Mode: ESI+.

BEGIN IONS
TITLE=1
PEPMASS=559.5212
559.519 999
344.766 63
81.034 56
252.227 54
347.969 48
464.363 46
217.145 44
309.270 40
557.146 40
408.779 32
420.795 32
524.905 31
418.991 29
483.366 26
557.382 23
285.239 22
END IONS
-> The ion is C34H68N2NaO2+. This ion alone may not settle the call. Retention 531 s.

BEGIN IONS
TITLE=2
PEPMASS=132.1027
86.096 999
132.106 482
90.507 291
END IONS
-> Tentatively Leucine, CC(C)CC(N)C(=O)O or a related isomer (C6H13NO2, [M+H]+). Class: Carboxylic acids and derivatives. This scan alone may not settle the call. Estimated probability 0.65. Retention 527 s.
Fragment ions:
  m/z 86.096 C5H12N+ (CH2O2 lost)
Possible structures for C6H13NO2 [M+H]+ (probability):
  Leucine, CC(C)CC(N)C(=O)O (65%)
  Isoleucine, CCC(C)C(N)C(=O)O (4%)
  other (31%)

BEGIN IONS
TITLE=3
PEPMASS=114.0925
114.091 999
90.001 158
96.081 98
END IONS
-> Ion formula probably C6H12NO+. This scan alone may not settle the call. Retention 531 s.

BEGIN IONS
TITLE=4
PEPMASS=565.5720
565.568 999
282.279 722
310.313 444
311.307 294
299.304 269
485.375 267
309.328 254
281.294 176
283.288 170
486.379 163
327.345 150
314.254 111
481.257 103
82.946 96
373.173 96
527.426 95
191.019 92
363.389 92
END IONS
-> Likely N-[2-(hexadecanoylamino)ethyl]octadecanamide, CCCCCCCCCCCCCCCCCC(=O)NCCNC(=O)CCCCCCCCCCCCCCC or a close isomer (C36H72N2O2, [M+H]+). This scan alone may not settle the call. Estimated probability 0.73. Retention 514 s.
Fragment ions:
  m/z 281.294 C18H37N2+
  m/z 282.279 C18H36NO+
  m/z 299.304 C18H39N2O+
  m/z 309.328 C20H41N2+
  m/z 310.313 C20H40NO+
  m/z 311.307 C19H39N2O+
  m/z 565.568 C36H73N2O2+ (precursor)
Possible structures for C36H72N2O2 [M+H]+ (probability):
  N-[2-(hexadecanoylamino)ethyl]octadecanamide, CCCCCCCCCCCCCCCCCC(=O)NCCNC(=O)CCCCCCCCCCCCCCC (73%)
  other (27%)

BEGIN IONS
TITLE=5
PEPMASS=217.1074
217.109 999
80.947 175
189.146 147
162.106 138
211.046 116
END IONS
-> Likely inorganic or metal-containing ion. This scan alone may not settle the call. Estimated probability 0.74. Retention 520 s.

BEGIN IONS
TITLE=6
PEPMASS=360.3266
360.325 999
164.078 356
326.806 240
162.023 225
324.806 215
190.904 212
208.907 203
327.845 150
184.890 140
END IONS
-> Ion formula probably C22H43NNaO+. This ion alone may not settle the call. Retention 506 s.

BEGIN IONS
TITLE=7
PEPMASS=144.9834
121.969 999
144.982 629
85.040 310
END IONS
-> Ion formula probably C5H2N2NaS+. Some main peaks are unassigned, so the spectrum may be mixed. Retention 507 s.

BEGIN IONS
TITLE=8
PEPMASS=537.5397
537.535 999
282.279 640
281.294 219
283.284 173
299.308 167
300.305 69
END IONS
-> Tentatively N-[2-(hexadecanoylamino)ethyl]hexadecanamide, CCCCCCCCCCCCCCCC(=O)NCCNC(=O)CCCCCCCCCCCCCCC or a related isomer (C34H68N2O2, [M+H]+). Estimated probability 0.68. Retention 533 s.
Fragment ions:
  m/z 281.294 C18H37N2+
  m/z 282.279 C18H36NO+
  m/z 299.308 C18H39N2O+
  m/z 537.535 C34H69N2O2+ (precursor)
Possible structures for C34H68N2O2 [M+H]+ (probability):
  N-[2-(hexadecanoylamino)ethyl]hexadecanamide, CCCCCCCCCCCCCCCC(=O)NCCNC(=O)CCCCCCCCCCCCCCC (68%)
  other (32%)

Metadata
Organism or sample type: Homo sapiens
Instrument: maXis
Study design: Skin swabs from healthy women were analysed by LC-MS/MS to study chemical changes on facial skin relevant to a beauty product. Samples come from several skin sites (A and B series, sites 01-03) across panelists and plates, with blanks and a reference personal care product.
Method: C18 reverse phase, ESI positive, maXis
Material: facial skin swab
Clinical group: healthy
Extract: ethanol-water 1:1
Data set: Shiseido skin samples
